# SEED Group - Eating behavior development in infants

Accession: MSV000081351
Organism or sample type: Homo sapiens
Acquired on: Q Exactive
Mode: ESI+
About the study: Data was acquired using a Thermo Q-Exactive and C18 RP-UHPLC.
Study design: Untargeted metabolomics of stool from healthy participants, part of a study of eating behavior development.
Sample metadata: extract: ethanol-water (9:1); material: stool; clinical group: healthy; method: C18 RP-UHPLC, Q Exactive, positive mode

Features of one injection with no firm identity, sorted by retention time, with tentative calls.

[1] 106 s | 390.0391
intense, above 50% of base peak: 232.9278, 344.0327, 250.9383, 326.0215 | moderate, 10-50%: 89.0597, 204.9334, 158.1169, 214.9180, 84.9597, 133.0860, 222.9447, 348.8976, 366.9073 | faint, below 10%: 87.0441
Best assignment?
Fragments with one fitting formula: 89.0597 C4H9O2+, 87.0441 C4H7O2+. Often a marker: 89.0597 (polyethylene glycol unit); isomers are possible.

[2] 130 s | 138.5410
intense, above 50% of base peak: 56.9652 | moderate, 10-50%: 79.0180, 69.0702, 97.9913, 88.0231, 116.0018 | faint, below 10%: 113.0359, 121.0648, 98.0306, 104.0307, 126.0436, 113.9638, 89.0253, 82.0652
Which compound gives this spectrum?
No annotation.

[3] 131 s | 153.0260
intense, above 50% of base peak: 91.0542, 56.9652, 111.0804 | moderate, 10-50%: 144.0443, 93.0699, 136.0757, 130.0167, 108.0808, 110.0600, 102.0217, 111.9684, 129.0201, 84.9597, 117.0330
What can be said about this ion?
Fragments with one fitting formula: 91.0542 C7H7+. Often a marker: 91.0542 (benzyl or tropylium); isomers are possible.

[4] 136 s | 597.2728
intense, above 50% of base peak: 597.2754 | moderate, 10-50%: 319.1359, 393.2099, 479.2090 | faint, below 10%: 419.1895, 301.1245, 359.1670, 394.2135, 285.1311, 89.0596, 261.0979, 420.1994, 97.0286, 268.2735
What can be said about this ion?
Fragments with one fitting formula: 97.0286 C5H5O2+, 89.0596 C4H9O2+.

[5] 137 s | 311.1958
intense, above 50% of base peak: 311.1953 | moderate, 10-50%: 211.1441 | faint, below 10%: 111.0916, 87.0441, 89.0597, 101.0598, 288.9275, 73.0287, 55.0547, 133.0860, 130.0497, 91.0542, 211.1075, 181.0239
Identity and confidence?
Ion formula probably C16H27N2O4+. This ion alone may not settle the call. Estimated probability 0.52.
Peaks: 311.1953: precursor; 211.1441: C11H19N2O2+ (loss of C5H8O2); 211.1075: C10H15N2O3+ (loss of C6H12O); 130.0497: C5H8NO3+ (loss of C11H19NO); 111.0916: C6H11N2+; 101.0598: C5H9O2+; 91.0542: C7H7+; 87.0441: C4H7O2+; 73.0287: C3H5O2+; 55.0547: C4H7+

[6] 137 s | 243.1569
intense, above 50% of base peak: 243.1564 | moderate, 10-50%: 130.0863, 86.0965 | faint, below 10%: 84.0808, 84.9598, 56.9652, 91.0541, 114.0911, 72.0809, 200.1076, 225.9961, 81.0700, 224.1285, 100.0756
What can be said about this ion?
Fragments with one fitting formula: 86.0965 C5H12N+, 84.0808 C5H10N+, 72.0809 C4H10N+. Often a marker: 86.0965 (leucine or isoleucine immonium), 84.0808 (lysine or pipecolate immonium); isomers are possible.

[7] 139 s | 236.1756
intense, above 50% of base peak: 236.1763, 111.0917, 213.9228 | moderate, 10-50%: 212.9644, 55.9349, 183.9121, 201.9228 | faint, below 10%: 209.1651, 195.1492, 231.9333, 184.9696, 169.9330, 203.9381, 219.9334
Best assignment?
Ion formula probably C13H22N3O+. This spectrum alone may not be enough to confirm it.

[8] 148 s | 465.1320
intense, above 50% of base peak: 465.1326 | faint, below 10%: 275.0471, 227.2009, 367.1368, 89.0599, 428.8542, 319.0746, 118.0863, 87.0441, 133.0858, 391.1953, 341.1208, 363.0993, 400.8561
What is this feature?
Mass differences fit C6H10O4 to 319.0746. Fragments with one fitting formula: 118.0863 C5H12NO2+, 89.0599 C4H9O2+, 87.0441 C4H7O2+. Often a marker: 89.0599 (polyethylene glycol unit); isomers are possible.

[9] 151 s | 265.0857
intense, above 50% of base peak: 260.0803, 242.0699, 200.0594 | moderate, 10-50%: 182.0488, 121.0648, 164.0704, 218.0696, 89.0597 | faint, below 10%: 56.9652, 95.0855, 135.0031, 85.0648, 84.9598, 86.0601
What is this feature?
Fragments with one fitting formula: 95.0855 C7H11+, 89.0597 C4H9O2+, 86.0601 C4H8NO+, 85.0648 C5H9O+.

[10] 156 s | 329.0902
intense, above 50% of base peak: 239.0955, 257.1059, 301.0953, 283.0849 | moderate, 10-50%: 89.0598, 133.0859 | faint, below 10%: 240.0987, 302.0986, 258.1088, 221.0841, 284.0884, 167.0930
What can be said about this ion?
Mass differences fit CO to 301.0953, CH2O2 to 283.0849. Fragments with one fitting formula: 89.0598 C4H9O2+. Often a marker: 89.0598 (polyethylene glycol unit); isomers are possible. Tentative formulas, best first: C14H18ClN2O5+ (79% of fragment height); C11H21O9S+ (75% of fragment height).

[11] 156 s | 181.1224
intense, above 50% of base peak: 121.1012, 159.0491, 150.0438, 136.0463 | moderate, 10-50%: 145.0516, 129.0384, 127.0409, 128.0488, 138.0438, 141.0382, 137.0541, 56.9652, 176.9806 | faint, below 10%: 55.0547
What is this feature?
Ion formula C11H17O2+; adduct and structure open. Much of the strong signal is not assigned to this ion.

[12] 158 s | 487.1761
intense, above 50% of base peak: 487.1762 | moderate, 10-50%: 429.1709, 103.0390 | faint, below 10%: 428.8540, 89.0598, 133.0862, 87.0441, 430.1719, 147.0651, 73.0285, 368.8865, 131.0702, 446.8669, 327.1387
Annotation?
Fragments with one fitting formula: 103.0390 C4H7O3+, 89.0598 C4H9O2+, 87.0441 C4H7O2+. Tentative formulas, best first: C29H27O7+ (75% of fragment height).

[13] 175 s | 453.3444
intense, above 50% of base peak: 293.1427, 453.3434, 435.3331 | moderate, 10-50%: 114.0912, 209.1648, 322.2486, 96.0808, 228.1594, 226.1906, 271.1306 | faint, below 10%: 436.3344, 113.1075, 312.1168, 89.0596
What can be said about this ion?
Ion formula C24H45N4O4+; adduct and structure open. Likely class: Lactams. Estimated probability 0.99.
Peaks: 453.3434: precursor; 435.3331: C24H43N4O3+ (loss of H2O); 322.2486: C18H32N3O2+ (loss of C6H13NO2); 228.1594: C12H22NO3+; 226.1906: C12H24N3O+; 209.1648: C12H21N2O+; 114.0912: C6H12NO+; 113.1075: C6H13N2+; 96.0808: C6H10N+

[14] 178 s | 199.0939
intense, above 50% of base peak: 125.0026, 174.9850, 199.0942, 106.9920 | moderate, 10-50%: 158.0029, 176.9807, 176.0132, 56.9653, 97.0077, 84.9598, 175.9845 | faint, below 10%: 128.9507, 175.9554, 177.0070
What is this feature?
Ion formula probably C8H16NaO4+. Much of the strong signal is not assigned to this ion.

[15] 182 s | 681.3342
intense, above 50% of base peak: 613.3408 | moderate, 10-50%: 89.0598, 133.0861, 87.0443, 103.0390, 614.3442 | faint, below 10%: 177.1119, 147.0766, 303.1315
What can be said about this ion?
Fragments with one fitting formula: 147.0766 C5H11N2O3+, 103.0390 C4H7O3+, 89.0598 C4H9O2+, 87.0443 C4H7O2+. Often a marker: 89.0598 (polyethylene glycol unit); isomers are possible.

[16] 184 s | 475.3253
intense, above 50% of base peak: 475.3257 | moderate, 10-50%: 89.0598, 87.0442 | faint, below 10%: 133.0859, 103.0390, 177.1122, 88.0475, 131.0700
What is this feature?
Tentative formulas, best first: C25H47O8+ (93% of fragment height). The first would be C25H46O8 as [M+H]+. Assuming C25H47O8+: fragments: 177.1122 C8H17O4+, 131.0700 C6H11O3+, 103.0390 C4H7O3+, 89.0598 C4H9O2+, 87.0442 C4H7O2+.

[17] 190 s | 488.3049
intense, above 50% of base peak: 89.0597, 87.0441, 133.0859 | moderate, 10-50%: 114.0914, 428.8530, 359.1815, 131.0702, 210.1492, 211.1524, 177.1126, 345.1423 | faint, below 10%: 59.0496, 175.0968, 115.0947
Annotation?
Ion formula C21H46NO11+; adduct and structure open. A better scan would help confirm this. Estimated probability 0.96.
Peaks: 210.1492: C12H20NO2+; 177.1126: C8H17O4+; 175.0968: C8H15O4+; 131.0702: C6H11O3+; 89.0597: C4H9O2+; 87.0441: C4H7O2+; 59.0496: C3H7O+

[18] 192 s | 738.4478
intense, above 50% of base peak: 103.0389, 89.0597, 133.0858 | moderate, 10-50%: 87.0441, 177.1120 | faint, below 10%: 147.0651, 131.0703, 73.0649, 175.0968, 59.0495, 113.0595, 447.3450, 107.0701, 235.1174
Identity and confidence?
Likely formula C32H64O17 ([M+NH4]+, ion C32H68NO17+). Estimated probability 0.85.
Possible structures for C32H64O17 [M+NH4]+ (probability): CC(C)(C)OC(=O)COCCOCCOCCOCCOCCOCCOCCOCCOCCOCCOCCOCCOCCOO (in silico) (0.07); CC(=O)OCCOCCOCCOCCOCCOCCOCCOCCOCCOCCOCCOCCOCCOCCOCCO (0.04); something else (0.89)
Peaks: 177.1120: C8H17O4+; 175.0968: C8H15O4+; 147.0651: C6H11O4+; 131.0703: C6H11O3+; 113.0595: C6H9O2+; 103.0389: C4H7O3+; 89.0597: C4H9O2+; 87.0441: C4H7O2+; 73.0649: C4H9O+; 59.0495: C3H7O+

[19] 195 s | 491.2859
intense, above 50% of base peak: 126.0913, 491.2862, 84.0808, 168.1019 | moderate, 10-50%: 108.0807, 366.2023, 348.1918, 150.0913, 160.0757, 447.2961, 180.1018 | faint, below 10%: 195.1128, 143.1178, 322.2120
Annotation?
Likely formula C25H38N4O6 ([M+H]+, ion C25H39N4O6+). Estimated probability 0.73.
Peaks: 491.2862: precursor; 447.2961: C24H39N4O4+ (loss of CO2); 366.2023: C18H28N3O5+ (loss of C7H11NO); 348.1918: C18H26N3O4+ (loss of C7H13NO2); 322.2120: C17H28N3O3+ (loss of C8H11NO3); 195.1128: C10H15N2O2+; 180.1018: C10H14NO2+; 168.1019: C9H14NO2+; 160.0757: C10H10NO+; 150.0913: C9H12NO+; 143.1178: C7H15N2O+; 126.0913: C7H12NO+; 108.0807: C7H10N+; 84.0808: C5H10N+

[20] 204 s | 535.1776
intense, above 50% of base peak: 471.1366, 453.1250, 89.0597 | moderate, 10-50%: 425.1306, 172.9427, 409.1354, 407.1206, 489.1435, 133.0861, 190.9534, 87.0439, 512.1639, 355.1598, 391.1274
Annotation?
Fragments with one fitting formula: 89.0597 C4H9O2+, 87.0439 C4H7O2+. Often a marker: 89.0597 (polyethylene glycol unit); isomers are possible.

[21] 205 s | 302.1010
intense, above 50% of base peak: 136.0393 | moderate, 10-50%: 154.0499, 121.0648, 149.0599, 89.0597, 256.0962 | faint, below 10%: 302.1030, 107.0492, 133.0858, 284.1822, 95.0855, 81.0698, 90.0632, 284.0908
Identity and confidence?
Ion formula probably C16H16NO5+. A better scan would help confirm this. Estimated probability 0.67.
Peaks: 302.1030: precursor; 284.0908: C16H14NO4+ (loss of H2O); 256.0962: C15H14NO3+ (loss of CH2O2); 154.0499: C7H8NO3+ (loss of C9H8O2); 149.0599: C9H9O2+ (loss of C7H7NO3); 136.0393: C7H6NO2+ (loss of C9H10O3); 121.0648: C8H9O+ (loss of C8H7NO4); 107.0492: C7H7O+ (loss of C9H9NO4); 95.0855: C7H11+; 89.0597: C4H9O2+; 81.0698: C6H9+

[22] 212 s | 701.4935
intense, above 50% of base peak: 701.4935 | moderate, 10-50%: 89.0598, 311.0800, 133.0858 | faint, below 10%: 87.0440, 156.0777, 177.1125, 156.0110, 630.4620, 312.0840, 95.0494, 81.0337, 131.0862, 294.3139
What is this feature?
Fragments with one fitting formula: 131.0862 C10H11+, 95.0494 C6H7O+, 89.0598 C4H9O2+, 87.0440 C4H7O2+, 81.0337 C5H5O+. Often a marker: 89.0598 (polyethylene glycol unit); isomers are possible.

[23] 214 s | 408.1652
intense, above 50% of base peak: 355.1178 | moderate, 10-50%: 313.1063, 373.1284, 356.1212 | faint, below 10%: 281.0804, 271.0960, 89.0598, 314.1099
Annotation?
Tentatively COc1cc(CCC(=O)O)cc(-c2cc(CCC(=O)O)cc(OC)c2O)c1O (C20H22O8, [M+NH4]+). Likely class: Phenylpropanoic acids. Estimated probability 0.64.
Possible structures for C20H22O8 [M+NH4]+ (probability): COc1cc(CCC(=O)O)cc(-c2cc(CCC(=O)O)cc(OC)c2O)c1O (0.64); something else (0.36)
Peaks: 373.1284: C20H21O7+ (loss of H2O + NH3); 355.1178: C20H19O6+ (loss of 2 H2O + NH3); 313.1063: C18H17O5+ (loss of C2H9NO3); 281.0804: C17H13O4+ (loss of C3H13NO4); 271.0960: C16H15O4+ (loss of C4H11NO4); 89.0598: C4H9O2+

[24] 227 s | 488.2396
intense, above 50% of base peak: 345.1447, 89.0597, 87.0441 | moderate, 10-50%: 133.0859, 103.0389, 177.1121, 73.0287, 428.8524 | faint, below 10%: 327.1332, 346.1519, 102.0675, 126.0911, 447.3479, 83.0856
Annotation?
Fragments with one fitting formula: 126.0911 C7H12NO+, 103.0389 C4H7O3+, 89.0597 C4H9O2+, 87.0441 C4H7O2+, 83.0856 C6H11+, 73.0287 C3H5O2+. Often a marker: 89.0597 (polyethylene glycol unit); isomers are possible.

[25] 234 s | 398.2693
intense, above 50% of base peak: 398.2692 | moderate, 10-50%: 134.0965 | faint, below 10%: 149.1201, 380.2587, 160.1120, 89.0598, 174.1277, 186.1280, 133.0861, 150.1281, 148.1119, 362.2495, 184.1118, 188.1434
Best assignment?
Ion formula probably C25H36NO3+. Estimated probability 0.85.
Possible structures for C25H35NO3 [M+H]+ (probability): C=C1CCCC2(C)CC3OC(=O)C(CN(C)C(C)C(O)c4ccccc4)C3CC12 (0.33); CC1=C2CC3C(CC2(C)CCC1)OC(=O)C3CN(C)C(C)C(O)c1ccccc1 (0.08); C=C1CCCC2(C)CC3OC(=O)C(CN(C)CC(C)(O)c4ccccc4)C3CC12 (0.05); something else (0.54)
Peaks: 398.2692: precursor; 380.2587: C25H34NO2+ (loss of H2O); 188.1434: C13H18N+; 186.1280: C13H16N+; 184.1118: C13H14N+; 174.1277: C12H16N+; 160.1120: C11H14N+; 150.1281: C10H16N+; 149.1201: C10H15N+•; 148.1119: C10H14N+; 134.0965: C9H12N+

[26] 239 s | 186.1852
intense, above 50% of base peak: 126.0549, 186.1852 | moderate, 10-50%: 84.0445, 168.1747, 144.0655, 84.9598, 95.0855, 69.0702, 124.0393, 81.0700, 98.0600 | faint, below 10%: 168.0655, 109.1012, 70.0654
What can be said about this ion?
Ion formula probably C11H24NO+.

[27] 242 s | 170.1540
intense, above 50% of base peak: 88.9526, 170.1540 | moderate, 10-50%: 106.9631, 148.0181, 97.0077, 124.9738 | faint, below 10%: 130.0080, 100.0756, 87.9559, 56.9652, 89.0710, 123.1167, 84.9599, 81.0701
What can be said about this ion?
Ion formula probably C10H20NO+. Much of the strong signal is not assigned to this ion.

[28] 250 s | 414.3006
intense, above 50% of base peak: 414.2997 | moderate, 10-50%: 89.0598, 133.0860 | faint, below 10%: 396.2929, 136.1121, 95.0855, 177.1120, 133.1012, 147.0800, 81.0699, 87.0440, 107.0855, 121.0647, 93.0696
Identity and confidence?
Ion formula probably C26H40NO3+. Estimated probability 0.59.
Peaks: 414.2997: precursor; 147.0800: C10H11O+; 136.1121: C9H14N+; 121.0647: C8H9O+; 107.0855: C8H11+; 95.0855: C7H11+; 93.0696: C7H9+; 87.0440: C4H7O2+; 81.0699: C6H9+

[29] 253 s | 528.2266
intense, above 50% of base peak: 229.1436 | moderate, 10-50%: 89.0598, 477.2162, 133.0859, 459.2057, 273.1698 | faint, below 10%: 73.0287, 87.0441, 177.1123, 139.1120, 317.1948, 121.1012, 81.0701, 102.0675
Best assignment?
Fragments with one fitting formula: 139.1120 C9H15O+, 89.0598 C4H9O2+, 87.0441 C4H7O2+, 73.0287 C3H5O2+. Often a marker: 89.0598 (polyethylene glycol unit); isomers are possible. Tentative formulas, best first: C21H38NO14+ (92% of fragment height).
